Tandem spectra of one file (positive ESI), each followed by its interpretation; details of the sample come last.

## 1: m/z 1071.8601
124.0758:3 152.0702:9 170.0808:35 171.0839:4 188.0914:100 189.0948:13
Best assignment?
Small ions: 170.0808 C8H12NO3+, 152.0702 C8H10NO2+. Formula: undetermined. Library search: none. Eluted at 24.4 min. Energy setting: 27.5.

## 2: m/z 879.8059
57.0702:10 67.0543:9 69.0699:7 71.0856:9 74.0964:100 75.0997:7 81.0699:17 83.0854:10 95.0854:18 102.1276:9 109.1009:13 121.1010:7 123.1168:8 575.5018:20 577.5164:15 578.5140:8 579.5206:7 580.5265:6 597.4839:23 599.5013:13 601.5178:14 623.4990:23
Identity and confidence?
Small ions: 123.1168 C9H15+, 121.1010 C9H13+, 109.1009 C8H13+, 102.1276 C6H16N+, 95.0854 C7H11+, 83.0854 C6H11+, 81.0699 C6H9+, 74.0964 C4H12N+, 71.0856 C5H11+, 69.0699 C5H9+, 67.0543 C5H7+, 57.0702 C4H9+. Formula: undetermined. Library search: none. The spectrum may be mixed. Eluted at 24.4 min. Energy setting: 27.5.

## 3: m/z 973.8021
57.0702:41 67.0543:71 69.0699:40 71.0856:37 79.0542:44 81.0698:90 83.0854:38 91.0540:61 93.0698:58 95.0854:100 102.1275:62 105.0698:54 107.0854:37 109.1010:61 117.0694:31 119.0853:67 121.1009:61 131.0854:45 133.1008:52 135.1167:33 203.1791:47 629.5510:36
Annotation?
Best ion formula, uncertain: C63H106NO6+. The selected precursor is its M+1 isotope peak. Eluted at 24.1 min. Energy setting: 27.5.

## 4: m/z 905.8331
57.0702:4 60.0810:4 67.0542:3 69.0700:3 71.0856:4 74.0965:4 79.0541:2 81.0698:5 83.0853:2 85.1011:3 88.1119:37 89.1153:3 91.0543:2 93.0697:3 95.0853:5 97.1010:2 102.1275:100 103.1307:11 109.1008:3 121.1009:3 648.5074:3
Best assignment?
Best ion formula, uncertain: C57H110NO6+. The selected precursor is its M+1 isotope peak. Eluted at 24.1 min. Energy setting: 27.5.

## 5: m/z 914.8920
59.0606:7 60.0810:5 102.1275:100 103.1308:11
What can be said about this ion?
Small ions: 102.1275 C6H16N+, 59.0606 C2H7N2+. Formula: undetermined. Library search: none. Eluted at 24.2 min. Energy setting: 27.5.

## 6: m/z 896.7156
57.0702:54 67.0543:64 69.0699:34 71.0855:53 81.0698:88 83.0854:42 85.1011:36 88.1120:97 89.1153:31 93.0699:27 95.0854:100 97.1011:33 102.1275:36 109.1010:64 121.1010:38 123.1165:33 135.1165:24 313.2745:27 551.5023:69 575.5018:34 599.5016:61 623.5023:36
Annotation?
Small ions: 135.1165 C10H15+, 123.1165 C9H15+, 121.1010 C9H13+, 109.1010 C8H13+, 102.1275 C6H16N+, 97.1011 C7H13+, 95.0854 C7H11+, 93.0699 C7H9+, 88.1120 C5H14N+, 85.1011 C6H13+, 83.0854 C6H11+, 81.0698 C6H9+, 71.0855 C5H11+, 69.0699 C5H9+, 67.0543 C5H7+, 57.0702 C4H9+. Formula: undetermined. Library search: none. The spectrum may be mixed. Eluted at 24.4 min. Energy setting: 27.5.

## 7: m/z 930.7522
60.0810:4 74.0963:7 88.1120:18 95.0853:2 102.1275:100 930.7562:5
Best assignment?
Small ions: 102.1275 C6H16N+, 88.1120 C5H14N+, 74.0963 C4H12N+. Formula: undetermined. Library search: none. The spectrum may be mixed. Eluted at 24.1 min. Energy setting: 27.5.

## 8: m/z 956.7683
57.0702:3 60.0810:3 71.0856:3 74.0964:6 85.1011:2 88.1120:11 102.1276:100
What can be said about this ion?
Small ions: 102.1276 C6H16N+, 88.1120 C5H14N+, 74.0964 C4H12N+. Formula: undetermined. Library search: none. The spectrum may be mixed. Eluted at 24.2 min. Energy setting: 27.5.

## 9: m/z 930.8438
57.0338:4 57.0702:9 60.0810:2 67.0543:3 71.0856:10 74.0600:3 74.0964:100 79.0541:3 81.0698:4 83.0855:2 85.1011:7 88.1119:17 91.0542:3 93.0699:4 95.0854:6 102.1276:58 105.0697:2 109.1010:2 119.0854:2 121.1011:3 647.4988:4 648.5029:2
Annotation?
Composition C59H112NO6+; not identified further. This scan alone may not settle the call. The spectrum may be mixed. Eluted at 24.2 min. Energy setting: 27.5.
Annotated peaks: m/z 57.0338 C3H5O+; m/z 57.0702 C4H9+; m/z 71.0856 C5H11+; m/z 81.0698 C6H9+; m/z 85.1011 C6H13+; m/z 93.0699 C7H9+; m/z 95.0854 C7H11+

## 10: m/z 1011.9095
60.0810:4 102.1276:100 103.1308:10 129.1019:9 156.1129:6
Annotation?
Small ions: 156.1129 C7H14N3O+, 129.1019 C6H13N2O+, 102.1276 C6H16N+. Formula: undetermined. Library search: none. Eluted at 24.3 min. Energy setting: 27.5.

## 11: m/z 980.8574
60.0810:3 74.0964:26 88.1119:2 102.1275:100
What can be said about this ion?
Best ion formula, uncertain: C63H114NO6+. This scan alone may not settle the call. Eluted at 24.1 min. Energy setting: 27.5.

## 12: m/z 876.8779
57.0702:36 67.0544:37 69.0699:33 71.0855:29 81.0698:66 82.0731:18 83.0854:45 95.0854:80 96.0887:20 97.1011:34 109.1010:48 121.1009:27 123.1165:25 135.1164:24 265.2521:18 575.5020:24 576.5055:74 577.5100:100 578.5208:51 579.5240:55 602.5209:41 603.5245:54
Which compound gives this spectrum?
Small ions: 135.1164 C10H15+, 123.1165 C9H15+, 121.1009 C9H13+, 109.1010 C8H13+, 97.1011 C7H13+, 95.0854 C7H11+, 83.0854 C6H11+, 81.0698 C6H9+, 71.0855 C5H11+, 69.0699 C5H9+, 67.0544 C5H7+, 57.0702 C4H9+. Formula: undetermined. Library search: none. The spectrum may be mixed. Eluted at 24.3 min. Energy setting: 27.5.

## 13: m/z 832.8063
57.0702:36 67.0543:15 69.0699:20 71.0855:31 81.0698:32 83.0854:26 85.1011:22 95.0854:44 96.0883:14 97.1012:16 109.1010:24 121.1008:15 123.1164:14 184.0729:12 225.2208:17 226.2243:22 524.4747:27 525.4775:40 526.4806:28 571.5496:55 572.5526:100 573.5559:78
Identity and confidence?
Small ions: 123.1164 C9H15+, 121.1008 C9H13+, 109.1010 C8H13+, 97.1012 C7H13+, 95.0854 C7H11+, 85.1011 C6H13+, 83.0854 C6H11+, 81.0698 C6H9+, 71.0855 C5H11+, 69.0699 C5H9+, 67.0543 C5H7+, 57.0702 C4H9+. Formula: undetermined. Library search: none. Eluted at 24.2 min. Energy setting: 27.5.

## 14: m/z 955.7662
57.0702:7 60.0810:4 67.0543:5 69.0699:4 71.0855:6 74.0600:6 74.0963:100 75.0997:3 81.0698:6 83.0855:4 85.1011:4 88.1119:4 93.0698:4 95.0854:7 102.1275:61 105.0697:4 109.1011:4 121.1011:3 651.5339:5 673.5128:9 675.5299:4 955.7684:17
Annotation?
Best ion formula, uncertain: C61H104NaO6+. Much of the strong signal is not assigned to this ion. Eluted at 24.1 min. Energy setting: 27.5.

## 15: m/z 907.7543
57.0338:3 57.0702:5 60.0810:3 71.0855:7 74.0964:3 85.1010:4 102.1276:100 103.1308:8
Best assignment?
Small ions: 102.1276 C6H16N+, 71.0855 C5H11+, 57.0702 C4H9+. Formula: undetermined. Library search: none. The spectrum may be mixed. Eluted at 24.4 min. Energy setting: 27.5.

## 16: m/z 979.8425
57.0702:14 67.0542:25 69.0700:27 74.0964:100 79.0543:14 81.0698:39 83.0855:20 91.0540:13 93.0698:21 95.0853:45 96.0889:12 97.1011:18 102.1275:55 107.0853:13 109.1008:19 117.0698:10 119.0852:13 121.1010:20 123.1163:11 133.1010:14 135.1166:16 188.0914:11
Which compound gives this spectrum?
Best ion formula, uncertain: C62H111N2O6+. This ion alone may not settle the call. Eluted at 24.2 min. Energy setting: 27.5.
Annotated peaks: m/z 57.0702 C4H9+; m/z 67.0542 C5H7+; m/z 69.0700 C5H9+; m/z 74.0964 C4H12N+; m/z 79.0543 C6H7+; m/z 81.0698 C6H9+; m/z 83.0855 C6H11+; m/z 91.0540 C7H7+; m/z 93.0698 C7H9+; m/z 95.0853 C7H11+; m/z 97.1011 C7H13+; m/z 102.1275 C6H16N+; m/z 107.0853 C8H11+; m/z 109.1008 C8H13+; m/z 117.0698 C9H9+; m/z 119.0852 C9H11+; m/z 121.1010 C9H13+; m/z 123.1163 C9H15+; m/z 133.1010 C10H13+; m/z 135.1166 C10H15+; m/z 188.0914 C8H14NO4+

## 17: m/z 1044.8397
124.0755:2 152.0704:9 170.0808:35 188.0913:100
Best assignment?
Small ions: 170.0808 C8H12NO3+, 152.0704 C8H10NO2+. Formula: undetermined. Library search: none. Eluted at 24.3 min. Energy setting: 27.5.

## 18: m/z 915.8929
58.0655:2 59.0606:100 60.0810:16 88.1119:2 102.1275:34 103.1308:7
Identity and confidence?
Small ions: 102.1275 C6H16N+, 60.0810 C3H10N+, 59.0606 C2H7N2+. Formula: undetermined. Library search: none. The spectrum may be mixed. Eluted at 24.3 min. Energy setting: 27.5.

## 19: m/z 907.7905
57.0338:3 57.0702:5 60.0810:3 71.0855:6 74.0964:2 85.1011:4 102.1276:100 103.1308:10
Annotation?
Small ions: 102.1276 C6H16N+, 71.0855 C5H11+, 57.0702 C4H9+. Formula: undetermined. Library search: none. The spectrum may be mixed. Eluted at 24.3 min. Energy setting: 27.5.

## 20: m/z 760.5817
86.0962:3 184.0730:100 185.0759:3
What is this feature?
Likely the lipid PC 34:1 (C42H82NO8P, [M+H]+). Eluted at 24.2 min. Energy setting: 27.5.

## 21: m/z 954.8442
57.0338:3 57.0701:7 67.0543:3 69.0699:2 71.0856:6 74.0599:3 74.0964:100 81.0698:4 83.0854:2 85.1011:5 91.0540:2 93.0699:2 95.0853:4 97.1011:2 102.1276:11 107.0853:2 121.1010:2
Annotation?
Best ion formula, uncertain: C61H112NO6+. This scan alone may not settle the call. Eluted at 24.1 min. Energy setting: 27.5.
Annotated peaks: m/z 57.0701 C4H9+; m/z 71.0856 C5H11+; m/z 85.1011 C6H13+; m/z 95.0853 C7H11+

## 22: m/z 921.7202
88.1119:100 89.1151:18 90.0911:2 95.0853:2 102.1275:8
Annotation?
Small ions: 102.1275 C6H16N+, 88.1119 C5H14N+. Formula: undetermined. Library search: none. Eluted at 24.3 min. Energy setting: 27.5.

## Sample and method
Mass spectrometer: Thermo Q Exactive Orbitrap
Study design: Heart lipidomics of wild type and CHCHD10 S55L heterozygous knock-in mice fed a control or high fat diet from in utero until 75 days. The study tests how high fat diet alters the heart lipid profile in mutant versus wild type mice.
Run type: pooled QC
Method: positive mode
This injection: material: Heart; chromatography: Reversed phase; Imtakt Cadenza CD-C18 (150 x 2.1mm, 3um); genotype: CHCHD10 S55L Het
Dataset: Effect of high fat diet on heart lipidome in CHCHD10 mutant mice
